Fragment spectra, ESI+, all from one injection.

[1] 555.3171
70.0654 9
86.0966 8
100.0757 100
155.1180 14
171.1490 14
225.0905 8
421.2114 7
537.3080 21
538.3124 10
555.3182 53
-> Best ion formula, uncertain: C30H43N4O6+. This scan alone may not settle the call. RT 119 s.
Fragment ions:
  m/z 555.3182 C30H43N4O6+ precursor
  m/z 537.3080 C30H41N4O5+ loss of H2O
  m/z 421.2114 C25H29N2O4+
  m/z 225.0905 C15H13O2+
  m/z 171.1490 C9H19N2O+
  m/z 155.1180 C8H15N2O+
  m/z 100.0757 C5H10NO+
  m/z 86.0966 C5H12N+
  m/z 70.0654 C4H8N+

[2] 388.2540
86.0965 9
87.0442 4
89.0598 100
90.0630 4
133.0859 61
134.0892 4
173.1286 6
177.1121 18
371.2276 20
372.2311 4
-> [M+NH4]+ of C16H34O9, probably Octaethylene glycol, OCCOCCOCCOCCOCCOCCOCCOCCO. RT 119 s.
Ranked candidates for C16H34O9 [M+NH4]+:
  Octaethylene glycol, OCCOCCOCCOCCOCCOCCOCCOCCO 0.88
  other 0.12
Fragment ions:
  m/z 371.2276 C16H35O9+ loss of NH3
  m/z 177.1121 C8H17O4+
  m/z 133.0859 C6H13O3+
  m/z 89.0598 C4H9O2+

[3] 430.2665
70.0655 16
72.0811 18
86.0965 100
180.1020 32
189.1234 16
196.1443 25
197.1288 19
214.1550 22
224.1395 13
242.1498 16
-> Likely formula C19H35N5O6 ([M+H]+, ion C19H36N5O6+). RT 120 s.
Ranked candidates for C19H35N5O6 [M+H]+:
  CC(C)CC(NC(=O)C(N)CCC(N)=O)C(=O)NC(CC(C)C)C(=O)NCC(=O)O 0.17
  other 0.83
Fragment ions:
  m/z 242.1498 C11H20N3O3+
  m/z 224.1395 C11H18N3O2+
  m/z 214.1550 C10H20N3O2+
  m/z 197.1288 C10H17N2O2+
  m/z 196.1443 C10H18N3O+
  m/z 189.1234 C8H17N2O3+
  m/z 180.1020 C10H14NO2+
  m/z 86.0965 C5H12N+
  m/z 72.0811 C4H10N+
  m/z 70.0655 C4H8N+

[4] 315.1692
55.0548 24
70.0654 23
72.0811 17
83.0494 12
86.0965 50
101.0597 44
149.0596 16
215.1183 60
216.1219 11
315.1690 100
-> Best ion formula, uncertain: C18H23N2O3+. This spectrum alone may not be enough to confirm it. RT 119 s.
Fragment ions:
  m/z 315.1690 C18H23N2O3+ precursor
  m/z 215.1183 C13H15N2O+
  m/z 149.0596 C9H9O2+
  m/z 101.0597 C5H9O2+
  m/z 86.0965 C5H12N+
  m/z 83.0494 C5H7O+
  m/z 72.0811 C4H10N+
  m/z 70.0654 C4H8N+
  m/z 55.0548 C4H7+

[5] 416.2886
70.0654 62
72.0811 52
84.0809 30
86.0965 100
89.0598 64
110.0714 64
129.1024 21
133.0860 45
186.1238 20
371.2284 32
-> Low-mass fragments fit 129.1024 C6H13N2O+, 89.0598 C4H9O2+, 86.0965 C5H12N+, 84.0809 C5H10N+, 72.0811 C4H10N+, 70.0654 C4H8N+. No formula scored well. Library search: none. RT 120 s.

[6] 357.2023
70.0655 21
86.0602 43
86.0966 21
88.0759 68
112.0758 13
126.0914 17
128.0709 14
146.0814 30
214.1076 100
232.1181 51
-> Low-mass fragments fit 146.0814 C6H12NO3+, 128.0709 C6H10NO2+, 88.0759 C4H10NO+, 86.0966 C5H12N+, 86.0602 C4H8NO+, 70.0655 C4H8N+. Candidate ion formulas, none certain: C17H29N2O6+, score 0.42. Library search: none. RT 122 s.

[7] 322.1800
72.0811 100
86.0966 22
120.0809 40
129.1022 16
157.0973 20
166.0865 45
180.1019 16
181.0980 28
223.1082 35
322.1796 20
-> Low-mass fragments fit 120.0809 C8H10N+, 86.0966 C5H12N+, 72.0811 C4H10N+. Candidate ion formulas, none certain: C21H24NO2+, score 0.45. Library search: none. RT 122 s.

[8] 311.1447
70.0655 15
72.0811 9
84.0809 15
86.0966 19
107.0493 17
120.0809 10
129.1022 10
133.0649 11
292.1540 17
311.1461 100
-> Low-mass fragments fit 86.0966 C5H12N+, 84.0809 C5H10N+, 72.0811 C4H10N+, 70.0655 C4H8N+. No formula scored well. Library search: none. RT 121 s.

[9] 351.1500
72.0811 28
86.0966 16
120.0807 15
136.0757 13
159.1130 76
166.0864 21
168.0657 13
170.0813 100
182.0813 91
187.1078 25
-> Low-mass fragments fit 120.0807 C8H10N+, 86.0966 C5H12N+, 72.0811 C4H10N+. No formula scored well. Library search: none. RT 122 s.

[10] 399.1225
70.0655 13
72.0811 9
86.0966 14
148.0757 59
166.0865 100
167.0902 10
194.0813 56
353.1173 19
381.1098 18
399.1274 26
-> Neutral losses: CH2O2 to 353.1173. Low-mass fragments fit 86.0966 C5H12N+, 72.0811 C4H10N+, 70.0655 C4H8N+. No formula scored well. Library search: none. RT 121 s.

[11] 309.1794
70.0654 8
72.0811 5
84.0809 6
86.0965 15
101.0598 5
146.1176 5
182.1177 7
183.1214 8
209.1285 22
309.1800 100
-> Best ion formula, uncertain: C16H25N2O4+. This scan alone may not settle the call. RT 120 s.
Fragment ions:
  m/z 309.1800 C16H25N2O4+ precursor
  m/z 209.1285 C11H17N2O2+
  m/z 182.1177 C10H16NO2+
  m/z 146.1176 C7H16NO2+
  m/z 101.0598 C5H9O2+
  m/z 86.0965 C5H12N+
  m/z 84.0809 C5H10N+
  m/z 72.0811 C4H10N+
  m/z 70.0654 C4H8N+

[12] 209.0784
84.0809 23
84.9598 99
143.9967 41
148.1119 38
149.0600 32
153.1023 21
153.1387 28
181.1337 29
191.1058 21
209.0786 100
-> No formula scored well. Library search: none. RT 120 s.

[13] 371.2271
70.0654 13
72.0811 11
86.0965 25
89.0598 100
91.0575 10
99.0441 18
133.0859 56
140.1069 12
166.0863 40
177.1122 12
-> Low-mass fragments fit 89.0598 C4H9O2+, 86.0965 C5H12N+, 72.0811 C4H10N+, 70.0654 C4H8N+. No formula scored well. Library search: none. RT 119 s.

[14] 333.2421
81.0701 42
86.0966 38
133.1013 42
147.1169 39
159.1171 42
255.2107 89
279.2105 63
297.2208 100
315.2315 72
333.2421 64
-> Neutral losses: H2O to 315.2315, 2 H2O to 297.2208, 3 H2O to 279.2105. Low-mass fragments fit 159.1171 C12H15+, 147.1169 C11H15+, 133.1013 C10H13+, 86.0966 C5H12N+, 81.0701 C6H9+. No formula scored well. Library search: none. RT 123 s.

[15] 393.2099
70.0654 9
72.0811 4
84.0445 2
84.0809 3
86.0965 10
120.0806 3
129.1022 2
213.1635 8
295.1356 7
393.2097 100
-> Low-mass fragments fit 120.0806 C8H10N+, 86.0965 C5H12N+, 84.0809 C5H10N+, 84.0445 C4H6NO+, 72.0811 C4H10N+, 70.0654 C4H8N+. No formula scored well. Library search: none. RT 119 s.

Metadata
Organism or sample type: Rattus norvegicus
Instrument: Q Exactive
Material: feces
Data set: ONR RatStudy
Keywords: Sleep Deprivation
